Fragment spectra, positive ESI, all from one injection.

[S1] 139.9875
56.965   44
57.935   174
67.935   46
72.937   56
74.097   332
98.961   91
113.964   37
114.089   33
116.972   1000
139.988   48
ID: Likely inorganic or metal-containing ion. Elutes at 5.9 min.

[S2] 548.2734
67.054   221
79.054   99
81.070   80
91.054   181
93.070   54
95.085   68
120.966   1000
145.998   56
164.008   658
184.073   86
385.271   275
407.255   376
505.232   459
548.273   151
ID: Composition C27H44NNaO7P+; not identified further. Likely class: Glycerophospholipids. Elutes at 5.9 min.
Peak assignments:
- 67.054 C5H7+
- 79.054 C6H7+
- 81.070 C6H9+
- 91.054 C7H7+
- 93.070 C7H9+
- 95.085 C7H11+
- 145.998 C2H6NNaO3P+
- 164.008 C2H8NNaO4P+
- 407.255 C25H36NaO3+
- 505.232 C25H39NaO7P+
- 548.273 C27H44NNaO7P+ precursor

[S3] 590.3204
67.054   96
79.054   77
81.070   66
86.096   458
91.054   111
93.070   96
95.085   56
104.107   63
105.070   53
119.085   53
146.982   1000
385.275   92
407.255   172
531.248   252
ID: Tentatively the lipid LPC 22:6 (C30H50NO7P, [M+Na]+). Elutes at 6.0 min.
Peak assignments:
- 67.054 C5H7+
- 79.054 C6H7+
- 81.070 C6H9+
- 86.096 C5H12N+
- 91.054 C7H7+
- 93.070 C7H9+
- 95.085 C7H11+
- 104.107 C5H14NO+
- 105.070 C8H9+
- 119.085 C9H11+
- 146.982 C2H5NaO4P+
- 531.248 C27H41NaO7P+

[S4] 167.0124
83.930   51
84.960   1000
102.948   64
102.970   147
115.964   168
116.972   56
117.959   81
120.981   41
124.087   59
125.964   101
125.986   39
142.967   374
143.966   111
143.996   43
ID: Likely inorganic or metal-containing ion. Elutes at 6.0 min.

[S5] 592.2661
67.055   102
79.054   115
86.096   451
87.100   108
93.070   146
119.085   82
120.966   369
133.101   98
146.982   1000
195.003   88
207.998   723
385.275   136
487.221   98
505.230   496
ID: Tentatively the lipid LPS 22:6 (C28H44NO9P, [M+Na]+). Elutes at 6.0 min.
Peak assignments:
- 67.055 C5H7+
- 79.054 C6H7+
- 86.096 C5H12N+
- 93.070 C7H9+
- 119.085 C9H11+
- 133.101 C10H13+
- 146.982 C2H5NaO4P+
- 195.003 C3H9NaO6P+
- 207.998 C3H8NNaO6P+
- 487.221 C25H37NaO6P+

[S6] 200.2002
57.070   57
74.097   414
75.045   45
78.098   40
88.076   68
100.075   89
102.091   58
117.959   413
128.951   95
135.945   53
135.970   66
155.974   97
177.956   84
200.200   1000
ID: Composition C12H26NO+; not identified further. A better scan would help confirm this. Elutes at 6.0 min.

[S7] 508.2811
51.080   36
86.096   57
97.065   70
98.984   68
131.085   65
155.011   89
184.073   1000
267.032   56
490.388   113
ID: Tentative composition C27H43NO6P+. Another ion of the same compound would help confirm this. Elutes at 6.0 min.
Peak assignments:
- 86.096 C5H12N+
- 97.065 C6H9O+
- 98.984 H4O4P+
- 131.085 C10H11+
- 155.011 C3H8O5P+
- 184.073 C5H15NO4P+

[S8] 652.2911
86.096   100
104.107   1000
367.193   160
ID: Small ions: 104.107 C5H14NO+, 86.096 C5H12N+. Often a marker: 104.107 (choline); isomers are possible. Elutes at 6.1 min.

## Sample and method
Organism: Mus musculus
Instrument: Q Exactive
Preparation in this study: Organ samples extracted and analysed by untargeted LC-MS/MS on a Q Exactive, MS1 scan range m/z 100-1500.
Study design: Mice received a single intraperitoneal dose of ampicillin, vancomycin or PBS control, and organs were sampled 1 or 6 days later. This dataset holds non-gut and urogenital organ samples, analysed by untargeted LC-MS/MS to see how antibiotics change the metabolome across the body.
Material: brain
Sex: female
Data set: ABX 3D Mouse Plates 22-28
MassIVE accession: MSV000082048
